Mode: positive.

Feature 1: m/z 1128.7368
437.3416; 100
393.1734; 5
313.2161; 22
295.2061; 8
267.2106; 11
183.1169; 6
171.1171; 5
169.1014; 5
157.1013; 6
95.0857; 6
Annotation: Fragments with one fitting formula: 169.1014 C13H13+, 157.1013 C12H13+, 95.0857 C7H11+. Formula: undetermined. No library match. RT = 1131 s

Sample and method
Sample origin: Fusarium culmorum
Mass spectrometer: Q-Exactive
Preparation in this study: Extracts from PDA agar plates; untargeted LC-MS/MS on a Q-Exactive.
Sample metadata: treatment: monoculture; medium: PDA agar
Title: Fusarium - Serratia Interaction
